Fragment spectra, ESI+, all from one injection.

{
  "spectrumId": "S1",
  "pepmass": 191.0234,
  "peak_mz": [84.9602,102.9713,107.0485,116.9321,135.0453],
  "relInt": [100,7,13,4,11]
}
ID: Likely inorganic or metal-containing ion. Estimated probability 0.80. RT = 2.2 min

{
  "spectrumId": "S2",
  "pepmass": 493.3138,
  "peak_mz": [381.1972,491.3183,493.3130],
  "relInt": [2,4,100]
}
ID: Tentative composition C26H46NaO7+. This scan alone may not settle the call. RT = 7.1 min

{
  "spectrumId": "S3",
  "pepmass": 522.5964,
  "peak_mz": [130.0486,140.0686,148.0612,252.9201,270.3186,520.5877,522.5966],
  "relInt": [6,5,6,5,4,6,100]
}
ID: Tentative composition C36H76N+. RT = 7.6 min

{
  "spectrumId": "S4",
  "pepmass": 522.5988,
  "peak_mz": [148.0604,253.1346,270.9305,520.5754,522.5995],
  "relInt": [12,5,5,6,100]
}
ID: Tentative composition C36H76N+. RT = 7.7 min

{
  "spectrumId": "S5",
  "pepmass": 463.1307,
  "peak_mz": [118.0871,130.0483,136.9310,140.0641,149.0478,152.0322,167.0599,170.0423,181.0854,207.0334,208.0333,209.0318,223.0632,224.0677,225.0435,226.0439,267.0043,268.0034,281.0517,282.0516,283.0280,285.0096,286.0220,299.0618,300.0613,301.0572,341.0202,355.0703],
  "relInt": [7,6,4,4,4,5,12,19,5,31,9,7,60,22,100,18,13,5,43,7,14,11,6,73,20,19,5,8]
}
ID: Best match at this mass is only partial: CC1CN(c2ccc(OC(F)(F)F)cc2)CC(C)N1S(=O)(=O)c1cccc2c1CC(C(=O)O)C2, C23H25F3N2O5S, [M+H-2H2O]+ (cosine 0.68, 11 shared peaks). RT = 8.1 min

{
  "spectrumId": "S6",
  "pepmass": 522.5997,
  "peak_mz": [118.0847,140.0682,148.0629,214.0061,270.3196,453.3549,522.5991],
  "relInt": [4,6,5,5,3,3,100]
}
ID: Tentative composition C36H76N+. This scan alone may not settle the call. RT = 8.4 min

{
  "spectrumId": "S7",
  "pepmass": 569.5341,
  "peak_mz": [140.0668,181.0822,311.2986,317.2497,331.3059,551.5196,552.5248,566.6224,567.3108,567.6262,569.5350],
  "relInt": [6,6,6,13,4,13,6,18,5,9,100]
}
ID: Likely inorganic or metal-containing ion. This scan alone may not settle the call. Estimated probability 0.77. RT = 8.7 min

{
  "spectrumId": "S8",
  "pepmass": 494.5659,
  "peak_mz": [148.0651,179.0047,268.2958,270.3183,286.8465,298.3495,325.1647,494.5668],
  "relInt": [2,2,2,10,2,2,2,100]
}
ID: Tentative composition C34H72N+. RT = 9.6 min

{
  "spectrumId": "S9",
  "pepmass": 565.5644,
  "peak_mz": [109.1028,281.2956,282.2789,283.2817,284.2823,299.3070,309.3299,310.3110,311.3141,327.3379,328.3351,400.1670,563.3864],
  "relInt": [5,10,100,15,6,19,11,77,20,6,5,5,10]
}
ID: [M+H]+ of C36H72N2O2; probably N-[2-(hexadecanoylamino)ethyl]octadecanamide, CCCCCCCCCCCCCCCCCC(=O)NCCNC(=O)CCCCCCCCCCCCCCC or a near isomer. Estimated probability 0.73. RT = 10.1 min.
Ranked candidates for C36H72N2O2 [M+H]+: 73% N-[2-(hexadecanoylamino)ethyl]octadecanamide, CCCCCCCCCCCCCCCCCC(=O)NCCNC(=O)CCCCCCCCCCCCCCC | 27% not listed
Assigned peaks: 281.2956: C18H37N2+ | 282.2789: C18H36NO+ | 299.3070: C18H39N2O+ | 310.3110: C20H40NO+ | 327.3379: C20H43N2O+

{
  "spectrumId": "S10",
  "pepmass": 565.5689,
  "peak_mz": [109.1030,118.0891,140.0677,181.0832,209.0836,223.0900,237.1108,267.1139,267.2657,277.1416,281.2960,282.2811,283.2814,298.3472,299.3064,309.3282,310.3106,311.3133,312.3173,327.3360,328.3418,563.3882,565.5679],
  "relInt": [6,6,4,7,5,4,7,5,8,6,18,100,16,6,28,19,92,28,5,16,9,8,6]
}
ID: Tentative composition C36H73N2O2+. This spectrum alone may not be enough to confirm it. RT = 10.1 min

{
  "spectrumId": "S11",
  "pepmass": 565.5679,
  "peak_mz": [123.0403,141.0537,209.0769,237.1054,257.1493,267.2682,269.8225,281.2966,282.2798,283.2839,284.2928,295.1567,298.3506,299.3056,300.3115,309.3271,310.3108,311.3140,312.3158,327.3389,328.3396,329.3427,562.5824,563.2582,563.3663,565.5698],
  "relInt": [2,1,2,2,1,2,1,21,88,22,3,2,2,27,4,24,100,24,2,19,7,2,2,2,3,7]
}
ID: Tentative composition C36H73N2O2+. This spectrum alone may not be enough to confirm it. Estimated probability 0.81. RT = 10.2 min.
Ranked candidates for C36H72N2O2 [M+H]+: 11% N-[2-(hexadecanoylamino)ethyl]octadecanamide, CCCCCCCCCCCCCCCCCC(=O)NCCNC(=O)CCCCCCCCCCCCCCC | 5% CCCCCCCCCCCCCCCC(=O)NCCN(CC)C(=O)CCCCCCCCCCCCCCC (in silico) | 84% not listed
Assigned peaks: 282.2798: C18H36NO+ | 299.3056: C18H39N2O+ | 309.3271: C20H41N2+ | 310.3108: C20H40NO+ | 565.5698: precursor

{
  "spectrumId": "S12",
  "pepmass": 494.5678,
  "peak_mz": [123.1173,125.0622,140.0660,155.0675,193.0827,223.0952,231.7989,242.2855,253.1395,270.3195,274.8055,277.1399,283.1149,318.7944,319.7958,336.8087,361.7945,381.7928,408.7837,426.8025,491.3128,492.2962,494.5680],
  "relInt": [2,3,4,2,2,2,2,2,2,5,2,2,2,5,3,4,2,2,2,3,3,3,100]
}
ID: Likely inorganic or metal-containing ion. This scan alone may not settle the call. Estimated probability 0.68. RT = 10.3 min

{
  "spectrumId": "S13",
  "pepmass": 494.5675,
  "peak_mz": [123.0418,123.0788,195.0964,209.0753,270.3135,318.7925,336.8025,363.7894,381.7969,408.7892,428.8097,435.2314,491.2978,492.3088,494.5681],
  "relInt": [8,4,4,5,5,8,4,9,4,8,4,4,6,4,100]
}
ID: Likely inorganic or metal-containing ion. This scan alone may not settle the call. Estimated probability 0.77. RT = 10.4 min

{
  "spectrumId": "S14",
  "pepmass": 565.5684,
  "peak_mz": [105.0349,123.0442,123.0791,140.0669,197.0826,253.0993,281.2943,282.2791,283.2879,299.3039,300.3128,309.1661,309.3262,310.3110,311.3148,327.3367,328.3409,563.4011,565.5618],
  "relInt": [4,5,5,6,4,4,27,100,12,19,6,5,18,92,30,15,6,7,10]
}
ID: [M+H]+ of C36H72N2O2; probably N-[2-(hexadecanoylamino)ethyl]octadecanamide, CCCCCCCCCCCCCCCCCC(=O)NCCNC(=O)CCCCCCCCCCCCCCC or a near isomer. Estimated probability 0.73. RT = 10.7 min.
Ranked candidates for C36H72N2O2 [M+H]+: 73% N-[2-(hexadecanoylamino)ethyl]octadecanamide, CCCCCCCCCCCCCCCCCC(=O)NCCNC(=O)CCCCCCCCCCCCCCC | 27% not listed
Assigned peaks: 123.0442: C7H7O2+ | 281.2943: C18H37N2+ | 282.2791: C18H36NO+ | 309.3262: C20H41N2+ | 310.3110: C20H40NO+ | 327.3367: C20H43N2O+ | 565.5618: precursor

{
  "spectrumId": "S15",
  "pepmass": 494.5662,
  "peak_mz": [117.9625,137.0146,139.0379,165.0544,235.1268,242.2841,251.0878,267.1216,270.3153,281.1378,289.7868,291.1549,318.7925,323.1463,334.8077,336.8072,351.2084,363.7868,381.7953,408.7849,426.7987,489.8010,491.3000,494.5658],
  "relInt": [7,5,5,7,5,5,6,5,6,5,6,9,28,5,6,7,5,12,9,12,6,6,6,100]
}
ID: Tentative composition C34H72N+. This spectrum alone may not be enough to confirm it. RT = 10.7 min

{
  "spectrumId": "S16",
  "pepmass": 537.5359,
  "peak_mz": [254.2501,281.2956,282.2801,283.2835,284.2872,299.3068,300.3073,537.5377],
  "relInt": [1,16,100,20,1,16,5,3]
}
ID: [M+H]+ of C34H68N2O2; a weak lead is N-[2-(hexadecanoylamino)ethyl]hexadecanamide, CCCCCCCCCCCCCCCC(=O)NCCNC(=O)CCCCCCCCCCCCCCC or something close to it. Estimated probability 0.68. RT = 11.7 min.
Ranked candidates for C34H68N2O2 [M+H]+: 68% N-[2-(hexadecanoylamino)ethyl]hexadecanamide, CCCCCCCCCCCCCCCC(=O)NCCNC(=O)CCCCCCCCCCCCCCC | 32% not listed
Assigned peaks: 281.2956: C18H37N2+ | 282.2801: C18H36NO+ | 299.3068: C18H39N2O+ | 537.5377: precursor

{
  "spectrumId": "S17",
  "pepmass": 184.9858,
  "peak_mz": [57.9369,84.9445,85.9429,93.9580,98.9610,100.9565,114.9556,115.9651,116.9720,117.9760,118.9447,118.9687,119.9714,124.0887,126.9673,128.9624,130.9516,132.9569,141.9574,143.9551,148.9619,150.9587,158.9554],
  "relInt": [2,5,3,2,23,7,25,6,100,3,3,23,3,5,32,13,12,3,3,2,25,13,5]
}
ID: Likely inorganic or metal-containing ion. Estimated probability 0.80. RT = 12.3 min

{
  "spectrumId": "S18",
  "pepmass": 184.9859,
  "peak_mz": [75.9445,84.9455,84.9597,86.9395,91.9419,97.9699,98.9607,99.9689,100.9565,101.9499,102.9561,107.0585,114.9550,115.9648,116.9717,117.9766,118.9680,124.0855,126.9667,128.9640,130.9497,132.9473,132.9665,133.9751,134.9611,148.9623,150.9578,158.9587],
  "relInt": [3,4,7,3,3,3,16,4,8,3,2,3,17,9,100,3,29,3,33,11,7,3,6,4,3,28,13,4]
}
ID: Likely inorganic or metal-containing ion. Estimated probability 0.80. RT = 12.3 min

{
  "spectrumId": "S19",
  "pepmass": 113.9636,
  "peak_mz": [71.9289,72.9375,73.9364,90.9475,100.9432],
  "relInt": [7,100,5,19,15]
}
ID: Likely inorganic or metal-containing ion. Estimated probability 0.80. RT = 12.4 min

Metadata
Mass spectrometer: maXis
Method: C18 positive ESI maXis
Run type: blank
Project: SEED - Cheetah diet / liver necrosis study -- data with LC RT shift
